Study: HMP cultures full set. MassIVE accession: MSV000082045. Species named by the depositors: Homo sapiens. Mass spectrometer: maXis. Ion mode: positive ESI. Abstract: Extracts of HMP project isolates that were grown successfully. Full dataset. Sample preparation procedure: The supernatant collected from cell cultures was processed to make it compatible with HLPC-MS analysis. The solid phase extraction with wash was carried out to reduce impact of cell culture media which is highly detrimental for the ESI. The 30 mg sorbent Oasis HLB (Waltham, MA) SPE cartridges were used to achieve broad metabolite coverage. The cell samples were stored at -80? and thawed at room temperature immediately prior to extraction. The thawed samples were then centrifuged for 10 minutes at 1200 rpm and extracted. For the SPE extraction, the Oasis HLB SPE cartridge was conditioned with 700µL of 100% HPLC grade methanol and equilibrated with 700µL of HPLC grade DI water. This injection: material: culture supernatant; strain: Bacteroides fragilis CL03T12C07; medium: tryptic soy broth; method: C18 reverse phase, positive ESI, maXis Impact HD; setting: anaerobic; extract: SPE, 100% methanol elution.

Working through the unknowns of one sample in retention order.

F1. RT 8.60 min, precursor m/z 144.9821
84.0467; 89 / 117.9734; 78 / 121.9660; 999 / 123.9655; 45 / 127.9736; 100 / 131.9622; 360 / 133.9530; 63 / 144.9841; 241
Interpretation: Reads as inorganic or metal-containing ion.

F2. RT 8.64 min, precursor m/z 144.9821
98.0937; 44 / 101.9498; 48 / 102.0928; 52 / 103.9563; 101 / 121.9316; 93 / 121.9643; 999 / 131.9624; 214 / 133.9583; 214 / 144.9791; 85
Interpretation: Tentative composition C2H7ClO3P+. This scan alone may not settle the call. Much of the strong signal is not assigned to this ion.

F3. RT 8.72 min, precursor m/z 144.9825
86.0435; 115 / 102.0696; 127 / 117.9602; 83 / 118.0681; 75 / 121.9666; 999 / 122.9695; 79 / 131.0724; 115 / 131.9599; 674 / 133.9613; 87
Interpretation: Tentative composition C5H2N2NaS+. This scan alone may not settle the call. Much of the strong signal is not assigned to this ion.

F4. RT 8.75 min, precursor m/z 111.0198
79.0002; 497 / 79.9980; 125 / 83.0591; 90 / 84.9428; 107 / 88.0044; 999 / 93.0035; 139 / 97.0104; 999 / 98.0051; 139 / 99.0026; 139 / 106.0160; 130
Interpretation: Tentative composition C2H8O3P+. This scan alone may not settle the call. Much of the strong signal is not assigned to this ion.

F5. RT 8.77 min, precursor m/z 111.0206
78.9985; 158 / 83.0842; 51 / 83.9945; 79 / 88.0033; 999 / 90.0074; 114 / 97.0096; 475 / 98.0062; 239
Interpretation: Tentative composition C2H8O3P+. This scan alone may not settle the call. Much of the strong signal is not assigned to this ion.

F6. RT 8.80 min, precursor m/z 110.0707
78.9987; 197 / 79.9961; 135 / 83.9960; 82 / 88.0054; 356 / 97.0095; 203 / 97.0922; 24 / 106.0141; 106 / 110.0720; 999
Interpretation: Tentative composition C5H8N3+. This scan alone may not settle the call.

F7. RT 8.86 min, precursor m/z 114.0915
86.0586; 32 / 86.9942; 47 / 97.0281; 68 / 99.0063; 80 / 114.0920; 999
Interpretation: Ion formula C6H12NO+; adduct and structure open.

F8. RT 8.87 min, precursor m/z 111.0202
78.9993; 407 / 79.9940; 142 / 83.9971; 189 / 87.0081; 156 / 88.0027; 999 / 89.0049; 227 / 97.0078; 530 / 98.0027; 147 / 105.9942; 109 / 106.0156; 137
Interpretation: Tentative composition C2H8O3P+. This scan alone may not settle the call. Much of the strong signal is not assigned to this ion.

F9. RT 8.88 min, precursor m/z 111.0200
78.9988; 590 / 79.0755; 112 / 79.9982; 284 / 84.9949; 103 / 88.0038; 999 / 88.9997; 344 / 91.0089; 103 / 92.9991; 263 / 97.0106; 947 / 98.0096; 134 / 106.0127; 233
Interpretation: Tentative composition C2H8O3P+. This scan alone may not settle the call. Much of the strong signal is not assigned to this ion.

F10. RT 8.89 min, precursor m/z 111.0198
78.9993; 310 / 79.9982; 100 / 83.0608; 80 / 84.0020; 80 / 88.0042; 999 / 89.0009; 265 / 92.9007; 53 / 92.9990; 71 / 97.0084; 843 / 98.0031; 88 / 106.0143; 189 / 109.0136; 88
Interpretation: Tentative composition C2H8O3P+. This scan alone may not settle the call. Much of the strong signal is not assigned to this ion.

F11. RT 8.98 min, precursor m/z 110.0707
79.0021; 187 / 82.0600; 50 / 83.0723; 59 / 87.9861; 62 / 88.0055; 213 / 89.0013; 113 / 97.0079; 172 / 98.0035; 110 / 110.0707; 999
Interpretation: Ion C5H8N3+, likely [M+H]+ of C5H7N3; structure open.

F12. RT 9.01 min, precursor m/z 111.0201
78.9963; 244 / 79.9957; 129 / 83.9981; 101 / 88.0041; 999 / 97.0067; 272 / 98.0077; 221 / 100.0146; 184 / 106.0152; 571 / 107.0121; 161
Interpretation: Tentative composition C2H8O3P+. This scan alone may not settle the call. Much of the strong signal is not assigned to this ion.

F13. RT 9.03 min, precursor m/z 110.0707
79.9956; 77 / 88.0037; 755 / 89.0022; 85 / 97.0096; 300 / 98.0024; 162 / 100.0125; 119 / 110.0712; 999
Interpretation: Tentative composition C5H8N3+. This scan alone may not settle the call.

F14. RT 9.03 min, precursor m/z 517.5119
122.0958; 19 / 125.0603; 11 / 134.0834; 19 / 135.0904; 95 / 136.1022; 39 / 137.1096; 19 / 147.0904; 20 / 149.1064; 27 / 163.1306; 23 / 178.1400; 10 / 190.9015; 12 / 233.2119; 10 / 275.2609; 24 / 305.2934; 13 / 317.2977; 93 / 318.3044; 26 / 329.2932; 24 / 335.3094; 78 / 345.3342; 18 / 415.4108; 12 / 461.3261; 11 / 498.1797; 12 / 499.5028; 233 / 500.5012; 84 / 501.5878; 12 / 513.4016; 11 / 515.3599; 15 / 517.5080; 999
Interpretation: Tentative composition C34H65N2O+. This scan alone may not settle the call.

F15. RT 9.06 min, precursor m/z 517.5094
135.0910; 63 (C8H11N2+) / 136.1006; 21 / 137.1058; 10 / 147.0918; 11 (C9H11N2+) / 149.1054; 17 / 151.0909; 11 / 163.1254; 12 / 305.2937; 19 (C20H37N2+) / 317.2945; 56 (C21H37N2+) / 318.2963; 26 / 319.3161; 14 / 331.3033; 12 / 335.3043; 50 (C21H39N2O+) / 343.3079; 10 / 348.3138; 14 / 499.4998; 222 (C34H63N2+ (loss of H2O)) / 500.5045; 63 / 501.5090; 10 / 517.5087; 999 (precursor)
Interpretation: Tentative composition C34H65N2O+.
